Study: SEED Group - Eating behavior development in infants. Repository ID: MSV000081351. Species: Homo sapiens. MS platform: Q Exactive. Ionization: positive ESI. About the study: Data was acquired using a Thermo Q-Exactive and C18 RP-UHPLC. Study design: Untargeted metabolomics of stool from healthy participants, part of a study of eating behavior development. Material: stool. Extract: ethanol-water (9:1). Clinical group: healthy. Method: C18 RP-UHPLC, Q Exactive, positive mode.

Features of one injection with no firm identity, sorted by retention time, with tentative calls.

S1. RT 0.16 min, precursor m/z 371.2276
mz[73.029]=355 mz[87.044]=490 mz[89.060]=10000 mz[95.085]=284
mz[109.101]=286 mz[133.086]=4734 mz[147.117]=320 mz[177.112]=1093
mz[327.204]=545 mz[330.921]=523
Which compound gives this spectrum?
Likely Octaethylene glycol, OCCOCCOCCOCCOCCOCCOCCOCCO (C16H34O9, [M+H]+). Estimated probability 0.90.
Assigned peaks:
87.044 C4H7O2+
89.060 C4H9O2+ (*CCOCCO)
177.112 C8H17O4+ (*CCOCCOCCOCCO)
Candidates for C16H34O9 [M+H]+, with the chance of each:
Octaethylene glycol, OCCOCCOCCOCCOCCOCCOCCOCCO: 0.90
not listed: 0.10

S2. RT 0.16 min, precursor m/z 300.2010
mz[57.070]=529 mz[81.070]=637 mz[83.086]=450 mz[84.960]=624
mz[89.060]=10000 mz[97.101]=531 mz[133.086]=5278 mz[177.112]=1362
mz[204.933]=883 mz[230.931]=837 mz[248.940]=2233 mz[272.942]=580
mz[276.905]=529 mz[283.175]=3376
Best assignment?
Likely Hexaethylene glycol, OCCOCCOCCOCCOCCOCCO (C12H26O7, [M+NH4]+). Estimated probability 0.89.
Assigned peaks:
57.070 C4H9+
81.070 C6H9+
83.086 C6H11+
89.060 C4H9O2+ (*CCOCCO)
97.101 C7H13+
283.175 C12H27O7+ (loss of NH3)
Candidates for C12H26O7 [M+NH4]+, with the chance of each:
Hexaethylene glycol, OCCOCCOCCOCCOCCOCCO: 0.89
not listed: 0.11

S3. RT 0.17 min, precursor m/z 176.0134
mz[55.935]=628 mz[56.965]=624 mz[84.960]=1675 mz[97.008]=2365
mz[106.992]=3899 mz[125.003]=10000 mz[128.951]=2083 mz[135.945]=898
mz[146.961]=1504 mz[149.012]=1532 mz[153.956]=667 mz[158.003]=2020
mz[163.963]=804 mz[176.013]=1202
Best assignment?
Likely calcium adduct ion: CaC6H6N3O+. A better scan would help confirm this. Estimated probability 0.81.

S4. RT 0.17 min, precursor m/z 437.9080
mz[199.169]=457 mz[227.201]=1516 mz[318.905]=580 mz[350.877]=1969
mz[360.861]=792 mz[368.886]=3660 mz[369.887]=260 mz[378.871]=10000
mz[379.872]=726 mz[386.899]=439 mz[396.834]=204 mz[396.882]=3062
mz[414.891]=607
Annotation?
Reads as inorganic or metal-containing ion. Estimated probability 0.80.

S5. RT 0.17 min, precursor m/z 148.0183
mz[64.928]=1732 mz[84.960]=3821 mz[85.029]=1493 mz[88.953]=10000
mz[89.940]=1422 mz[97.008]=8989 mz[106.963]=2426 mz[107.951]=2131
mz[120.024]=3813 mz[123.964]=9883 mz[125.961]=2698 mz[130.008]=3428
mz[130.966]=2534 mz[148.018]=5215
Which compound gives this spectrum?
Losses from the precursor: H2O to 130.008, CO to 120.024. Small ions: 85.029 C4H5O2+.

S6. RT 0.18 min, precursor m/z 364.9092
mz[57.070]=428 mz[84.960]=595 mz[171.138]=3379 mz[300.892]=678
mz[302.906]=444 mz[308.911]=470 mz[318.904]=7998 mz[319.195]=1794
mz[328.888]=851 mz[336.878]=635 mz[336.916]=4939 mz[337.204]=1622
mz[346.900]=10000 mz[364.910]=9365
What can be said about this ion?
Reads as inorganic or metal-containing ion. Estimated probability 0.80.

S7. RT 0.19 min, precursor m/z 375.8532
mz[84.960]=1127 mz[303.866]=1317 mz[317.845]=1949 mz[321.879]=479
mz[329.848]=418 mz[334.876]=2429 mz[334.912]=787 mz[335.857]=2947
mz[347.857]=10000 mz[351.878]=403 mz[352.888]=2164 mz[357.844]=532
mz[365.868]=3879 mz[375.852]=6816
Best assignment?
Reads as inorganic or metal-containing ion. Estimated probability 0.80.

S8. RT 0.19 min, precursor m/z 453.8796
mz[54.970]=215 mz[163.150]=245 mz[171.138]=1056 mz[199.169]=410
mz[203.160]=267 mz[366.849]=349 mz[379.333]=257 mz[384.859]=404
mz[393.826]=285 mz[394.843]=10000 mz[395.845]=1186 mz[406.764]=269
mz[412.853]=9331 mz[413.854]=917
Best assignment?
Reads as inorganic or metal-containing ion. Estimated probability 0.80.

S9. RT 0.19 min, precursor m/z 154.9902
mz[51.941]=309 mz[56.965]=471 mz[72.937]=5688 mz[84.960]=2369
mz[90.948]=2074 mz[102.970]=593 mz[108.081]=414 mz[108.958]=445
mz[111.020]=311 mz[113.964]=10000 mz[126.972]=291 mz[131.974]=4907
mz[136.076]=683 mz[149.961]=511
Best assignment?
Reads as inorganic or metal-containing ion. Estimated probability 0.80.

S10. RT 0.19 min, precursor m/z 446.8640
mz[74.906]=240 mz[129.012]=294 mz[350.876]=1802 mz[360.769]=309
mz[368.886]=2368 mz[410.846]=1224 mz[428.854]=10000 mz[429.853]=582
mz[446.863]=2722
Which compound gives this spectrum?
Reads as inorganic or metal-containing ion. Estimated probability 0.80.

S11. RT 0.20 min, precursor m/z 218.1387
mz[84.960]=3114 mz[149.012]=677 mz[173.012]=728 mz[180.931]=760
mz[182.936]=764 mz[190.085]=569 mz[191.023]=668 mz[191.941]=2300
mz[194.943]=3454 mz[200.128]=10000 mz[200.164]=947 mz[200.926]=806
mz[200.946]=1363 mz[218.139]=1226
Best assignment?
Tentative composition C10H20NO4+.

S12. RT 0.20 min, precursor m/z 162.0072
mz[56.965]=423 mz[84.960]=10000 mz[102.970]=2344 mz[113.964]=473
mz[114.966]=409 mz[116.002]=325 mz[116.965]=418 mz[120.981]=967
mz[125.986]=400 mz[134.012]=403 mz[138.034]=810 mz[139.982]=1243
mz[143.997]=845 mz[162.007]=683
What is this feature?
Reads as metal adduct ion. Estimated probability 0.64.

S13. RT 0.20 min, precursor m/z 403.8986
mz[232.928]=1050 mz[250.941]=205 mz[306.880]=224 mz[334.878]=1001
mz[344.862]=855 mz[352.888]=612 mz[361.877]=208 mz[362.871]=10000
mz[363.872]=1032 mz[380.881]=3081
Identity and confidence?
Reads as inorganic or metal-containing ion. Estimated probability 0.80.

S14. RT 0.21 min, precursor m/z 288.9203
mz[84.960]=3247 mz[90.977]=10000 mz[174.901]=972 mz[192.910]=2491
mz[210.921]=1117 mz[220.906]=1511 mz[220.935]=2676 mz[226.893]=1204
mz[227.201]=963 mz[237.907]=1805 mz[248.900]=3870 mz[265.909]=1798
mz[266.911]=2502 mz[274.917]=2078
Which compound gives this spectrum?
Reads as inorganic or metal-containing ion. Estimated probability 0.80.

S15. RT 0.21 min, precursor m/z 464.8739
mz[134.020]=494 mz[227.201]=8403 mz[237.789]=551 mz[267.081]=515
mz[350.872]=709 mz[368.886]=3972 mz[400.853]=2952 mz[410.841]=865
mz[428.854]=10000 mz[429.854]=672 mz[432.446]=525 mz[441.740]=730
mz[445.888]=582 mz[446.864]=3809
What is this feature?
Reads as inorganic or metal-containing ion. Estimated probability 0.80.

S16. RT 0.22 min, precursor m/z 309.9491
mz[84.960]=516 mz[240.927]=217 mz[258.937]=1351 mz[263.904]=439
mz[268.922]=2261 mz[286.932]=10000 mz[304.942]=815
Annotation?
Reads as inorganic or metal-containing ion. Estimated probability 0.80.

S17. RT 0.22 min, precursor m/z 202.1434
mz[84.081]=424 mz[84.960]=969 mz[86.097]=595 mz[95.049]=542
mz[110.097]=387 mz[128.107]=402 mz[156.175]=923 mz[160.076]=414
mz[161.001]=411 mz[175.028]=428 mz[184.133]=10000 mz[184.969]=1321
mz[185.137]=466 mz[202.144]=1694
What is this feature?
Tentative composition C10H20NO3+. Estimated probability 0.88.
Assigned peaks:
84.081 C5H10N+
86.097 C5H12N+
95.049 C6H7O+
128.107 C7H14NO+ (loss of C3H6O2)
184.133 C10H18NO2+ (loss of H2O)
202.144 C10H20NO3+ precursor

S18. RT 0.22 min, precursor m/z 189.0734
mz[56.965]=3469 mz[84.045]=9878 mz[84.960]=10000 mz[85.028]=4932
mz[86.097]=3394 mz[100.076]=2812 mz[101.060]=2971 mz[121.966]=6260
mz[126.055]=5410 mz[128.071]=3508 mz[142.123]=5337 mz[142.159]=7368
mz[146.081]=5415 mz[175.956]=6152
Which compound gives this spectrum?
Small ions: 84.045 C4H6NO+. Possible markers: 84.045 (glutamate or glutamine fragment).

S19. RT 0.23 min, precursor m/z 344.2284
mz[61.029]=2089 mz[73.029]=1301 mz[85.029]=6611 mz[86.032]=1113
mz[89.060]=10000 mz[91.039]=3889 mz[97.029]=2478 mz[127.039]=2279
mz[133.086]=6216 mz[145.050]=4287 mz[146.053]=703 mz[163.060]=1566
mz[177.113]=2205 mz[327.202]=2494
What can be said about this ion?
heptaethylene glycol, OCCOCCOCCOCCOCCOCCOCCO; C14H30O8, [M+NH4]+. No standard was run. A better scan would help confirm this. Estimated probability 0.92.
Assigned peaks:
61.029 C2H5O2+
73.029 C3H5O2+
85.029 C4H5O2+
89.060 C4H9O2+ (*CCOCCO)
91.039 C3H7O3+
97.029 C5H5O2+
127.039 C6H7O3+
145.050 C6H9O4+
163.060 C6H11O5+
177.113 C8H17O4+ (*CCOCCOCCOCCO)
327.202 C14H31O8+ (loss of NH3)
Candidates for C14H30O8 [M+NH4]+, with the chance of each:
heptaethylene glycol, OCCOCCOCCOCCOCCOCCOCCO: 0.92
not listed: 0.08

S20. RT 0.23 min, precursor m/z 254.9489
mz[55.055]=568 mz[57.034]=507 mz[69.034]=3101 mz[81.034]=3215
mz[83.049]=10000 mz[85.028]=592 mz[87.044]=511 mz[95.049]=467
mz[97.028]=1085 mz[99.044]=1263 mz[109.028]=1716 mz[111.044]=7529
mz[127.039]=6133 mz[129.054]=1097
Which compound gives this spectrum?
Reads as inorganic or metal-containing ion. A better scan would help confirm this. Estimated probability 0.78.

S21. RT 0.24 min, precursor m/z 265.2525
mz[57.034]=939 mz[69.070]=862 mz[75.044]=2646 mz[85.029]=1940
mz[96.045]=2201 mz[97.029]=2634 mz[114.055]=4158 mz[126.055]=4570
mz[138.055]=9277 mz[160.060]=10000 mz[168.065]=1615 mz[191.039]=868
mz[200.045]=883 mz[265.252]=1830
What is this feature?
Tentative composition C18H33O+. Much of the strong signal is not assigned to this ion.

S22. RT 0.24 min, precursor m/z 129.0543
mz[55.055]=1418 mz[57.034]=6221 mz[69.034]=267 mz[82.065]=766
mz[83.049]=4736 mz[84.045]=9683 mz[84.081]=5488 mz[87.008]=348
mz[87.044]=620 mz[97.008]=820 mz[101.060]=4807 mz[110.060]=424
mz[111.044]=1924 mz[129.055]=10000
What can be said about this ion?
Losses from the precursor: H2O to 111.044, CO to 101.060, CH2O2 to 83.049, C2H2O3 to 55.055. Small ions: 111.044 C6H7O2+, 101.060 C5H9O2+, 87.044 C4H7O2+, 84.045 C4H6NO+, 83.049 C5H7O+, 57.034 C3H5O+, 55.055 C4H7+. Possible markers: 84.045 (glutamate or glutamine fragment).

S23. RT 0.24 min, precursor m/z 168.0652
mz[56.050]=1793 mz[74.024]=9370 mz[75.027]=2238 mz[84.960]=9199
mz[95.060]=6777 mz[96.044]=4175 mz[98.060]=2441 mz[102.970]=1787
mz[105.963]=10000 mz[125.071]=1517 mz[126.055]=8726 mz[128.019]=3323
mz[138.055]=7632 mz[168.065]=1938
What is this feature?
Ion formula C8H10NO3+; adduct and structure open.

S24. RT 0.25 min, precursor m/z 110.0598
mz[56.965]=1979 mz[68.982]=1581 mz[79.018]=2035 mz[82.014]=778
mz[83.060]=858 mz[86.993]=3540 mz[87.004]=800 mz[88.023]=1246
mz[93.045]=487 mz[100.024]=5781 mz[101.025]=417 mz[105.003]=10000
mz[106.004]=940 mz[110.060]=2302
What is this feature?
Ion formula C6H8NO+; adduct and structure open. A better scan would help confirm this. Much of the strong signal is not assigned to this ion.

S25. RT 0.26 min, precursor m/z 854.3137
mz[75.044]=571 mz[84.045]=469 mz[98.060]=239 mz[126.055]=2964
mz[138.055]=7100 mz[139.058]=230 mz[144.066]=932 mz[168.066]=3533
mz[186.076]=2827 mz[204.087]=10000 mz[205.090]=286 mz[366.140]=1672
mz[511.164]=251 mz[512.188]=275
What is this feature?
C32H56NO25+; most likely C32H55NO25 as [M+H]+. No structure assigned. Likely class: Organooxygen compounds. Estimated probability 0.99.
Assigned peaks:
75.044 C3H7O2+
84.045 C4H6NO+
126.055 C6H8NO2+
138.055 C7H8NO2+
144.066 C6H10NO3+
168.066 C8H10NO3+
186.076 C8H12NO4+
204.087 C8H14NO5+
Candidates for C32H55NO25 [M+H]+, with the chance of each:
CC(=O)NC1C(OC2C(O)C(CO)OC(OC3C(CO)OC(O)C(O)C3O)C2O)OC(CO)C(OC2OC(C)C(O)C(O)C2O)C1OC1OC(CO)C(O)C(O)C1O: 0.05
Glycan LNFP III, CC(=O)NC1C(OC2C(O)C(CO)OC(OC3C(CO)OC(O)C(O)C3O)C2O)OC(CO)C(OC2OC(CO)C(O)C(O)C2O)C1OC1OC(C)C(O)C(O)C1O: 0.05
CC(=O)NC1C(OC2C(CO)OC(OC3C(CO)OC(O)C(O)C3O)C(O)C2O)OC(CO)C(OC2OC(CO)C(O)C(O)C2O)C1OC1OC(C)C(O)C(O)C1O: 0.04
Lacto-N-fucopentaose-2, CC(=O)NC1C(OC2C(O)C(CO)OC(OC(C(O)CO)C(O)C(O)C=O)C2O)OC(CO)C(OC2OC(C)C(O)C(O)C2O)C1OC1OC(CO)C(O)C(O)C1O: 0.04
not listed: 0.82

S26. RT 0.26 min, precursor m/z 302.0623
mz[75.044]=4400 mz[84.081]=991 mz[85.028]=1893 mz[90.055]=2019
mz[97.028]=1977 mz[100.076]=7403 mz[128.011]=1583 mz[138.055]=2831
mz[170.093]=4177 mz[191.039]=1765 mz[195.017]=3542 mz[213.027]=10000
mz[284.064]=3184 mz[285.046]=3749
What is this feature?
Formula candidates: C11H16N3O3S2+ (score 0.29, explains 81%). Small ions: 138.055 C7H8NO2+, 100.076 C5H10NO+, 97.028 C5H5O2+, 90.055 C3H8NO2+, 85.028 C4H5O2+, 84.081 C5H10N+, 75.044 C3H7O2+.

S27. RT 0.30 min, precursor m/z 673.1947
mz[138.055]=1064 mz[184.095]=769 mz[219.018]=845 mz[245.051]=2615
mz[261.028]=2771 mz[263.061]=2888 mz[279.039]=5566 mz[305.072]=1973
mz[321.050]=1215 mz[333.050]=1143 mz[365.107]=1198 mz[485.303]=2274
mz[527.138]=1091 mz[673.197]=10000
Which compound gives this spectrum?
Losses from the precursor: C6H10O4 to 527.138. Small ions: 138.055 C7H8NO2+.

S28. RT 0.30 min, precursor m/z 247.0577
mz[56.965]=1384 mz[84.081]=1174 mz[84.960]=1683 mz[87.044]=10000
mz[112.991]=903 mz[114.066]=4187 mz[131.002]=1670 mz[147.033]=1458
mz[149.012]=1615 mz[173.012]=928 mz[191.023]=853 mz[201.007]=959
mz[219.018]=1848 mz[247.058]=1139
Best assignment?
Small ions: 114.066 C4H8N3O+, 87.044 C4H7O2+, 84.081 C5H10N+.

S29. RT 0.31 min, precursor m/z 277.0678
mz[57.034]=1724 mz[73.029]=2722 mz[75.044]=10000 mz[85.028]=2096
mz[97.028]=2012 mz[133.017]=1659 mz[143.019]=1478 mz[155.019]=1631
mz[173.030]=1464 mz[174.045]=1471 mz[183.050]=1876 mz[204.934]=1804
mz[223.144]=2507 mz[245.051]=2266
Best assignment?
Tentative composition C12H14NaO6+. Another ion of the same compound would help confirm this.
